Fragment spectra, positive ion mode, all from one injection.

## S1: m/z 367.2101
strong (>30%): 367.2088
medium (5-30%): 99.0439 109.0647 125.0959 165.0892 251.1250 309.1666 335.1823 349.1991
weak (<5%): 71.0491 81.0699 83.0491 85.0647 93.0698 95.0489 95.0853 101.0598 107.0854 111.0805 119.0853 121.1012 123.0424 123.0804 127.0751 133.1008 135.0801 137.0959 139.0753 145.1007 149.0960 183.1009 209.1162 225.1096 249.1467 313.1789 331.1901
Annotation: Losses from the precursor: H2O to 349.1991, 2 H2O to 331.1901, 3 H2O to 313.1789. By mass alone: 149.0960 C10H13O+, 145.1007 C11H13+, 139.0753 C8H11O2+, 137.0959 C9H13O+, 135.0801 C9H11O+, 133.1008 C10H13+, 127.0751 C7H11O2+, 125.0959 C8H13O+, 123.0804 C8H11O+, 121.1012 C9H13+, 119.0853 C9H11+, 111.0805 C7H11O+, 109.0647 C7H9O+, 107.0854 C8H11+, 101.0598 C5H9O2+, 99.0439 C5H7O2+, 95.0853 C7H11+, 95.0489 C6H7O+, 93.0698 C7H9+, 85.0647 C5H9O+, 83.0491 C5H7O+, 81.0699 C6H9+, 71.0491 C4H7O+. Formula: undetermined. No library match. tR 239 s.

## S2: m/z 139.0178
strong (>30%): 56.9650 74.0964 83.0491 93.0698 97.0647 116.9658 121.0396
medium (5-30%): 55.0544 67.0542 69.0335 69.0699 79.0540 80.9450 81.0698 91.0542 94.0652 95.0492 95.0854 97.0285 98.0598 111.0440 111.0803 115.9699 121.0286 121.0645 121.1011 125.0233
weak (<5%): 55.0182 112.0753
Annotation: By mass alone: 55.0544 C4H7+. Formula: undetermined. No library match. tR 217 s.

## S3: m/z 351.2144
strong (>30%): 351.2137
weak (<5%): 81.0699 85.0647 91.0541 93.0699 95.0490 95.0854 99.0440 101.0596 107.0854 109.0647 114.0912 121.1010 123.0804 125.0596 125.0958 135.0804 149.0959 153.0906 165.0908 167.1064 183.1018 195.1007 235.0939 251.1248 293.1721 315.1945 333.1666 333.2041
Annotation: Likely formula C18H32O5 ([M+Na]+, ion C18H32NaO5+). A better scan would help confirm this. (p = 0.91). tR 234 s.
Annotated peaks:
351.2137 precursor
333.2041 C18H30NaO4+ (loss of H2O)
293.1721 C15H26NaO4+ (loss of C3H6O)
251.1248 C12H20NaO4+
235.0939 C11H16NaO4+
195.1007 C11H15O3+
183.1018 C10H15O3+
167.1064 C10H15O2+
165.0908 C10H13O2+
153.0906 C9H13O2+
149.0959 C10H13O+
135.0804 C9H11O+
125.0958 C8H13O+
125.0596 C7H9O2+
123.0804 C8H11O+
121.1010 C9H13+
109.0647 C7H9O+
107.0854 C8H11+
101.0596 C5H9O2+
99.0440 C5H7O2+
95.0854 C7H11+
95.0490 C6H7O+
93.0699 C7H9+
91.0541 C7H7+
85.0647 C5H9O+
81.0699 C6H9+

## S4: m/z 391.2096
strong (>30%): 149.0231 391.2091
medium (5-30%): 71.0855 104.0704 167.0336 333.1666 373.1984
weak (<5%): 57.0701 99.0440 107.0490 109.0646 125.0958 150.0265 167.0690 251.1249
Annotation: Best ion formula, uncertain: C20H32NaO6+. (p = 0.67). tR 244 s.
Annotated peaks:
391.2091 precursor
373.1984 C20H30NaO5+ (loss of H2O)
333.1666 C17H26NaO5+ (loss of C3H6O)
251.1249 C12H20NaO4+
167.0336 C8H7O4+
149.0231 C8H5O3+
125.0958 C8H13O+
109.0646 C7H9O+
107.0490 C7H7O+
99.0440 C5H7O2+
71.0855 C5H11+
57.0701 C4H9+

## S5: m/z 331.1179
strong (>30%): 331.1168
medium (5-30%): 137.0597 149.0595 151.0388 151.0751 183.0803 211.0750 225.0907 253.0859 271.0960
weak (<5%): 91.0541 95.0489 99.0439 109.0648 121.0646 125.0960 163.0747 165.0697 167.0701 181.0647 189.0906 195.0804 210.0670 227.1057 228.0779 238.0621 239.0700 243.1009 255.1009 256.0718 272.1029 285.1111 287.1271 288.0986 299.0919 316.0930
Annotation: Likely formula C18H18O6 ([M+H]+, ion C18H19O6+). (p = 0.87). tR 237 s.
Annotated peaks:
331.1168 precursor
316.0930 C17H16O6+•
299.0919 C17H15O5+ (loss of CH4O)
288.0986 C16H16O5+•
287.1271 C17H19O4+ (loss of CO2)
285.1111 C17H17O4+ (loss of CH2O2)
271.0960 C16H15O4+ (loss of C2H4O2)
256.0718 C15H12O4+•
255.1009 C16H15O3+ (loss of C2H4O3)
253.0859 C16H13O3+ (loss of C2H6O3)
243.1009 C15H15O3+ (loss of C3H4O3)
239.0700 C15H11O3+ (loss of C3H8O3)
238.0621 C15H10O3+•
228.0779 C14H12O3+•
227.1057 C15H15O2+
225.0907 C15H13O2+
211.0750 C14H11O2+
210.0670 C14H10O2+•
195.0804 C14H11O+
189.0906 C12H13O2+
183.0803 C13H11O+
181.0647 C13H9O+
167.0701 C9H11O3+
165.0697 C13H9+
163.0747 C10H11O2+
151.0751 C9H11O2+
151.0388 C8H7O3+
149.0595 C9H9O2+
137.0597 C8H9O2+
125.0960 C8H13O+
121.0646 C8H9O+
109.0648 C7H9O+
99.0439 C5H7O2+
95.0489 C6H7O+
91.0541 C7H7+

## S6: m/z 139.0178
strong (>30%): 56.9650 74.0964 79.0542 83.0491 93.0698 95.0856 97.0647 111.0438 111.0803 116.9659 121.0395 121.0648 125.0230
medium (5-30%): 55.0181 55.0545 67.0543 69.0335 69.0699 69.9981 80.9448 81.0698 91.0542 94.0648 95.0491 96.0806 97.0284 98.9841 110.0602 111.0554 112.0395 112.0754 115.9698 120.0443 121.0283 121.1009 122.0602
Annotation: By mass alone: 55.0545 C4H7+. Formula: undetermined. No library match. tR 241 s.

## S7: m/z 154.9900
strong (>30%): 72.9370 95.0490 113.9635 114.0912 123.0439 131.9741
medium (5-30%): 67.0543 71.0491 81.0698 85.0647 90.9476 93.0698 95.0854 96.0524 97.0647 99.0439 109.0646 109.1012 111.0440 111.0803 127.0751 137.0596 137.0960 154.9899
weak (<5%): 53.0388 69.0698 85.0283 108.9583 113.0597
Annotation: Probably not a sample metabolite as such: iron adduct ion, FeC4H7N2O+. A better scan would help confirm this. (p = 0.87). tR 224 s.

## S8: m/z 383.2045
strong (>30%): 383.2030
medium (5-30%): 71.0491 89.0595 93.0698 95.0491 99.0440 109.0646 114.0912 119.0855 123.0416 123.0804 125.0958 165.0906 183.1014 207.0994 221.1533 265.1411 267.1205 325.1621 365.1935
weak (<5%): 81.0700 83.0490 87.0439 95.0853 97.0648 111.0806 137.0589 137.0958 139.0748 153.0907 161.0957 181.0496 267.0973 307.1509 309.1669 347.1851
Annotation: Losses from the precursor: H2O to 365.1935. By mass alone: 137.0958 C9H13O+, 125.0958 C8H13O+, 123.0804 C8H11O+, 119.0855 C9H11+, 114.0912 C6H12NO+, 111.0806 C7H11O+, 109.0646 C7H9O+, 99.0440 C5H7O2+, 97.0648 C6H9O+, 95.0853 C7H11+, 95.0491 C6H7O+, 93.0698 C7H9+, 89.0595 C4H9O2+, 87.0439 C4H7O2+, 83.0490 C5H7O+, 81.0700 C6H9+, 71.0491 C4H7O+. Commonly read as 89.0595 (polyethylene glycol unit), though other structures fit. Formula: undetermined. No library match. tR 225 s.

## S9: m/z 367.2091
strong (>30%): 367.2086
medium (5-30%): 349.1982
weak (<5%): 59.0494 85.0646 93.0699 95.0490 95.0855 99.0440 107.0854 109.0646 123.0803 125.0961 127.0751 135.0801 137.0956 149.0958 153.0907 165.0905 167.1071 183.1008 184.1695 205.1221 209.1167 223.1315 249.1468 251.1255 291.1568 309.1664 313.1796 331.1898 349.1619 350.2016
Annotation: Likely formula C18H32O6 ([M+Na]+, ion C18H32NaO6+). (p = 0.88). tR 218 s.
Candidates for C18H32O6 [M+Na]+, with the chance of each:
delta14-9-PhytoF, CCC(O)C=CC(O)C1CC(O)C(CCCCCCCC(=O)O)O1: 9%
delta10-13-PhytoF, CCC1OC(C(O)C=CC(O)CCCCCCCC(=O)O)CC1O: 5%
FA 18:2+4O, CCC(O)C1CC(O)C(C=CC(O)CCCCCCCC(=O)O)O1: 4%
delta14-10-PhytoF, CCC(O)C=CC1OC(C(O)CCCCCCCC(=O)O)CC1O: 3%
not listed: 79%
Annotated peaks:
367.2086 precursor
349.1982 C18H30NaO5+ (loss of H2O)
309.1664 C15H26NaO5+ (loss of C3H6O)
291.1568 C15H24NaO4+ (loss of C3H8O2)
251.1255 C12H20NaO4+
209.1167 C12H17O3+
183.1008 C10H15O3+
167.1071 C10H15O2+
165.0905 C10H13O2+
153.0907 C9H13O2+
149.0958 C10H13O+
137.0956 C9H13O+
135.0801 C9H11O+
127.0751 C7H11O2+
125.0961 C8H13O+
123.0803 C8H11O+
109.0646 C7H9O+
107.0854 C8H11+
99.0440 C5H7O2+
95.0855 C7H11+
95.0490 C6H7O+
93.0699 C7H9+
85.0646 C5H9O+
59.0494 C3H7O+

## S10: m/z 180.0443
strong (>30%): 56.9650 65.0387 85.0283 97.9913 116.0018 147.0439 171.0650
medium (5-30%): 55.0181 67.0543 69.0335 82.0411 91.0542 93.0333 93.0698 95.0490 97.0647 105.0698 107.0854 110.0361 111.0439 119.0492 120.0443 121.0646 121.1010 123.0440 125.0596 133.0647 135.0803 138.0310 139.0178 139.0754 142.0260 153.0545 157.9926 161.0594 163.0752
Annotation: By mass alone: 105.0698 C8H9+, 85.0283 C4H5O2+, 55.0181 C3H3O+. Formula: undetermined. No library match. tR 241 s.

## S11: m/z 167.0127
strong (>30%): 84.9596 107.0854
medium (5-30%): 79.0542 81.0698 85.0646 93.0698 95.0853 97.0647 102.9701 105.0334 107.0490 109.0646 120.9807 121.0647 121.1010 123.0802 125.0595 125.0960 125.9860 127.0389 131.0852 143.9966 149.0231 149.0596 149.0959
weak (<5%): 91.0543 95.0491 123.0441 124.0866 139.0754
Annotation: Reads as inorganic or metal-containing ion. A better scan would help confirm this. (p = 0.78). tR 240 s.

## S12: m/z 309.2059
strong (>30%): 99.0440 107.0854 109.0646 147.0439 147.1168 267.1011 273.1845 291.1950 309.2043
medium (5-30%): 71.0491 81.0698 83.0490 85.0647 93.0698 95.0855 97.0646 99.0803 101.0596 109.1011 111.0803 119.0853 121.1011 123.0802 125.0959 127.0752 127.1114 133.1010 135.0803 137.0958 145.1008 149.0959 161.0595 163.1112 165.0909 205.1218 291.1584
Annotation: Ion formula C18H29O4+; adduct and structure open. (p = 0.96). tR 239 s.
Annotated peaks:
309.2043 precursor
291.1950 C18H27O3+ (loss of H2O)
273.1845 C18H25O2+ (loss of 2 H2O)
205.1218 C13H17O2+
165.0909 C10H13O2+
163.1112 C11H15O+
161.0595 C10H9O2+
149.0959 C10H13O+
147.1168 C11H15+
147.0439 C9H7O2+
145.1008 C11H13+
137.0958 C9H13O+
135.0803 C9H11O+
133.1010 C10H13+
127.1114 C8H15O+
127.0752 C7H11O2+
125.0959 C8H13O+
123.0802 C8H11O+
121.1011 C9H13+
119.0853 C9H11+
111.0803 C7H11O+
109.1011 C8H13+
109.0646 C7H9O+
107.0854 C8H11+
101.0596 C5H9O2+
99.0803 C6H11O+
99.0440 C5H7O2+
97.0646 C6H9O+
95.0855 C7H11+
93.0698 C7H9+
85.0647 C5H9O+
83.0490 C5H7O+
81.0698 C6H9+
71.0491 C4H7O+

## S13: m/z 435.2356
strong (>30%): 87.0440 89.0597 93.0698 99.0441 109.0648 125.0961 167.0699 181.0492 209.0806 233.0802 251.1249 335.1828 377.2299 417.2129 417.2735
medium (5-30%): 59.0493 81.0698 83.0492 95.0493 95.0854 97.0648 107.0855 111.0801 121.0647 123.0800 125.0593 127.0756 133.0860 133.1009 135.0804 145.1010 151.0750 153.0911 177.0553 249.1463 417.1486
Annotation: By mass alone: 153.0911 C9H13O2+, 145.1010 C11H13+, 135.0804 C9H11O+, 133.1009 C10H13+, 133.0860 C6H13O3+, 127.0756 C7H11O2+, 125.0961 C8H13O+, 125.0593 C7H9O2+, 123.0800 C8H11O+, 121.0647 C8H9O+, 111.0801 C7H11O+, 109.0648 C7H9O+, 107.0855 C8H11+, 99.0441 C5H7O2+, 97.0648 C6H9O+, 95.0854 C7H11+, 95.0493 C6H7O+, 93.0698 C7H9+, 89.0597 C4H9O2+, 87.0440 C4H7O2+, 83.0492 C5H7O+, 81.0698 C6H9+, 59.0493 C3H7O+. Commonly read as 133.0860 (polyethylene glycol unit), 89.0597 (polyethylene glycol unit), though other structures fit. Formula: undetermined. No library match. tR 237 s.

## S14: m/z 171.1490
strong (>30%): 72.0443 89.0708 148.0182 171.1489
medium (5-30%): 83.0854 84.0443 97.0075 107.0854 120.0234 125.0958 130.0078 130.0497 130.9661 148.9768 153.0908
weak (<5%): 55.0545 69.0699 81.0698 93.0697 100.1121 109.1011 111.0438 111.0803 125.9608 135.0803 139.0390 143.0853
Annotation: [M+H]+ of C9H18N2O; a weak lead is 3-Cyclohexyl-1,1-dimethylurea, CN(C)C(=O)NC1CCCCC1 or something close to it. (p = 0.56). tR 245 s.
Candidates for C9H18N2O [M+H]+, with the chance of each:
3-Cyclohexyl-1,1-dimethylurea, CN(C)C(=O)NC1CCCCC1: 47%
not listed: 53%
Annotated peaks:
171.1489 precursor
125.0958 C8H13O+ (loss of CH6N2)
111.0803 C7H11O+ (loss of C2H8N2)
109.1011 C8H13+ (loss of CH6N2O)
107.0854 C8H11+ (loss of CH8N2O)
100.1121 C6H14N+ (loss of C3H5NO)
93.0697 C7H9+ (loss of C2H10N2O)
89.0708 C3H9N2O+ (loss of C6H10)
84.0443 C4H6NO+ (loss of C5H13N)
83.0854 C6H11+ (loss of C3H8N2O)
81.0698 C6H9+ (loss of C3H10N2O)
72.0443 C3H6NO+ (loss of C6H13N)
69.0699 C5H9+
55.0545 C4H7+

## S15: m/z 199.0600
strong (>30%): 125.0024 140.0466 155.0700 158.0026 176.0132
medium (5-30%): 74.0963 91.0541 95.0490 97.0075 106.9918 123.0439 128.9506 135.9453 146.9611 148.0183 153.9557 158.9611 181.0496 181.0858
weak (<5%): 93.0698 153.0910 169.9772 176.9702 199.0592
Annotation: Likely formula C9H10O5 ([M+H]+, ion C9H11O5+). tR 212 s.

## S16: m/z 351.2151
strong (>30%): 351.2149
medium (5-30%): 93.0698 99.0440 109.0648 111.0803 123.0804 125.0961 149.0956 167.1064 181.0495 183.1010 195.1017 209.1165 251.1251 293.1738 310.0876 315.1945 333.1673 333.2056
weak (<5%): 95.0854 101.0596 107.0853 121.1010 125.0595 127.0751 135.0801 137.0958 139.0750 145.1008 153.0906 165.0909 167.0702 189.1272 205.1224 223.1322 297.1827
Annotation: Ion formula C20H31O5+; adduct and structure open. A better scan would help confirm this. (p = 0.92). tR 213 s.
Annotated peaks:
351.2149 precursor
333.2056 C20H29O4+ (loss of H2O)
315.1945 C20H27O3+ (loss of 2 H2O)
293.1738 C17H25O4+ (loss of C3H6O)
223.1322 C13H19O3+
209.1165 C12H17O3+
205.1224 C13H17O2+
195.1017 C11H15O3+
189.1272 C13H17O+
183.1010 C10H15O3+
181.0495 C9H9O4+
167.1064 C10H15O2+
167.0702 C9H11O3+
165.0909 C10H13O2+
153.0906 C9H13O2+
149.0956 C10H13O+
145.1008 C11H13+
139.0750 C8H11O2+
137.0958 C9H13O+
135.0801 C9H11O+
127.0751 C7H11O2+
125.0961 C8H13O+
125.0595 C7H9O2+
123.0804 C8H11O+
121.1010 C9H13+
111.0803 C7H11O+
109.0648 C7H9O+
107.0853 C8H11+
101.0596 C5H9O2+
99.0440 C5H7O2+
95.0854 C7H11+
93.0698 C7H9+

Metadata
Source given for the study: built environment
Acquired on: Q Exactive
Preparation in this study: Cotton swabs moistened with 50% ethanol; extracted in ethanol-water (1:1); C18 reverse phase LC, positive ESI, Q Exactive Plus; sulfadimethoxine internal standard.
Material: linoleum surface swab
Surface location: floor_Lab
Setting: research building
Extract: 50% ethanol
Method: C18 positive ESI Q Exactive Plus
Title: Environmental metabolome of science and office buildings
Tags: built environment
